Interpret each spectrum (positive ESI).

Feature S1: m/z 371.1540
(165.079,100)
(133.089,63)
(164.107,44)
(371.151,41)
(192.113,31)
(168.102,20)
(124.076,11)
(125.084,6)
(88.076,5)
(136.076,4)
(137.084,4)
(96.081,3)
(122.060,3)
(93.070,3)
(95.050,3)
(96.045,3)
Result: Best ion formula, uncertain: C19H23N4O2S+. Eluted at 434 s.
Peaks:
  m/z 371.151 precursor
  m/z 192.113 C10H14N3O+
  m/z 168.102 C9H14NO2+
  m/z 165.079 C9H11NO2+•
  m/z 164.107 C10H14NO+
  m/z 136.076 C8H10NO+
  m/z 124.076 C7H10NO+
  m/z 88.076 C4H10NO+
Ranked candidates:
  CCN(CCO)c1ccc(N=Nc2sc3cc(OC)ccc3[n+]2C)cc1 as [M]+, p=0.30
  CCOc1ccc2nc(N=Nc3ccc(N(CC)CCO)cc3)sc2c1 as [M+H]+, p=0.04
  something else, p=0.66

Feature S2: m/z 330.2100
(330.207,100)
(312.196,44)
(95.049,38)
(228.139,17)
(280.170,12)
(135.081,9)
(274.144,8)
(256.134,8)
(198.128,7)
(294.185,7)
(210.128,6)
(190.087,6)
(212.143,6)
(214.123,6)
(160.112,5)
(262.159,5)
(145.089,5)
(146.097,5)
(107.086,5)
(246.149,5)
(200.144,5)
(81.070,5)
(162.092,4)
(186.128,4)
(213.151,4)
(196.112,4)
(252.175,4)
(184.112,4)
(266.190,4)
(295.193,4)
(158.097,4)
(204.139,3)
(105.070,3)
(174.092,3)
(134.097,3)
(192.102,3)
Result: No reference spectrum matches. No confident formula. Low-mass fragments fit 107.086 C8H11+, 105.070 C8H9+, 95.049 C6H7O+, 81.070 C6H9+. Eluted at 435 s.

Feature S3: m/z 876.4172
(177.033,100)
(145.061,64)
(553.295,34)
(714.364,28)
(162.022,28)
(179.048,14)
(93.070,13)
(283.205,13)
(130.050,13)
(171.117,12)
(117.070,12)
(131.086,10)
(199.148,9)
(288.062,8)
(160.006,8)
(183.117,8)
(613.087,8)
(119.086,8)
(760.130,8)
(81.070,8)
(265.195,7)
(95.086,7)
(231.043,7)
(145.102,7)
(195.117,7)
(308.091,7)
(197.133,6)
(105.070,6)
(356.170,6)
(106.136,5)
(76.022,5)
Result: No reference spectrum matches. No confident formula. Mass differences fit C6H10O5 to 714.364. Low-mass fragments fit 171.117 C13H15+, 145.061 C5H9N2O3+, 131.086 C10H11+, 130.050 C5H8NO3+, 119.086 C9H11+, 117.070 C9H9+, 105.070 C8H9+, 95.086 C7H11+, 93.070 C7H9+, 81.070 C6H9+. Eluted at 439 s.

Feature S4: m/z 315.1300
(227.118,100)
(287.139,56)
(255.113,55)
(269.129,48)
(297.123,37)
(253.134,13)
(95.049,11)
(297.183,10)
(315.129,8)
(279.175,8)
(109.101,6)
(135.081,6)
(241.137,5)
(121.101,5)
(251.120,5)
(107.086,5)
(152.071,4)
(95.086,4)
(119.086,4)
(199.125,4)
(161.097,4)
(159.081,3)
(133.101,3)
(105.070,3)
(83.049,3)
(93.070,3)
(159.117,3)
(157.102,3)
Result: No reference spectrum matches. No confident formula. Low-mass fragments fit 135.081 C9H11O+, 121.101 C9H13+, 109.101 C8H13+, 95.049 C6H7O+. Eluted at 445 s.

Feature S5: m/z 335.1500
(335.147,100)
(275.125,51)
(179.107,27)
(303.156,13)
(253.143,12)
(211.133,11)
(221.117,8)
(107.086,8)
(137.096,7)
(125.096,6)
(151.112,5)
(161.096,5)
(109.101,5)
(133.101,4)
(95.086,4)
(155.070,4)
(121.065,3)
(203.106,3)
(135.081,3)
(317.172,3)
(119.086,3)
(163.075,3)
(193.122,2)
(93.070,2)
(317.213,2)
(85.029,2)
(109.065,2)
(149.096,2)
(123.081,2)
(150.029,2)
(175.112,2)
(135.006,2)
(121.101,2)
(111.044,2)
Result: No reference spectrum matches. No confident formula. Low-mass fragments fit 155.070 C8H11O3+, 151.112 C10H15O+, 137.096 C9H13O+, 135.081 C9H11O+, 133.101 C10H13+, 125.096 C8H13O+, 121.065 C8H9O+, 119.086 C9H11+, 109.101 C8H13+, 107.086 C8H11+, 95.086 C7H11+. Eluted at 450 s.

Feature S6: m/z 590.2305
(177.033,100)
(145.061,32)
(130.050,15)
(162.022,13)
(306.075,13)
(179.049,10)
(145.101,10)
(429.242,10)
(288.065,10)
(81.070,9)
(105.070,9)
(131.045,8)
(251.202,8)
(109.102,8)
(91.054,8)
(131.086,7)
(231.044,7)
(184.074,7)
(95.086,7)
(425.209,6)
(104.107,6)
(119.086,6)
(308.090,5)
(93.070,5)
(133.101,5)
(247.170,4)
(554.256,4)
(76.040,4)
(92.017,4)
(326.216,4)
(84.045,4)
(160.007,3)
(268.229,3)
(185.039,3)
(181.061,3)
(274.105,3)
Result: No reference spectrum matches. No confident formula. Low-mass fragments fit 145.101 C11H13+, 145.061 C5H9N2O3+, 133.101 C10H13+, 131.086 C10H11+, 130.050 C5H8NO3+, 119.086 C9H11+, 109.102 C8H13+, 105.070 C8H9+, 104.107 C5H14NO+, 95.086 C7H11+, 93.070 C7H9+, 91.054 C7H7+, 81.070 C6H9+. Eluted at 450 s.

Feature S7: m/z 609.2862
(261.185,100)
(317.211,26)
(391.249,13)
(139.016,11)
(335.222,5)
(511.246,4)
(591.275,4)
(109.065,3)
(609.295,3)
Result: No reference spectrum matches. Formula candidates: C33H46NaO7S+ (score 0.11, explains 94%). Eluted at 453 s.

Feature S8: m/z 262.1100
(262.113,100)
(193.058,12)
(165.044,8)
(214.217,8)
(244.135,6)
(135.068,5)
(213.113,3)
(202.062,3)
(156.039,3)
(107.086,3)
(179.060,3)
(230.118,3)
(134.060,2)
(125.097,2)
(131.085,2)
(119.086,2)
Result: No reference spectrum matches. No confident formula. Low-mass fragments fit 131.085 C10H11+, 119.086 C9H11+, 107.086 C8H11+. Eluted at 454 s.

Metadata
Source: Pseudo-nitzschia hasleana
MS platform: Q-Exactive
Material: culture dissolved organic matter
Extract: unfiltered
Project: Pseudonitzschia Metabolomes
Accession: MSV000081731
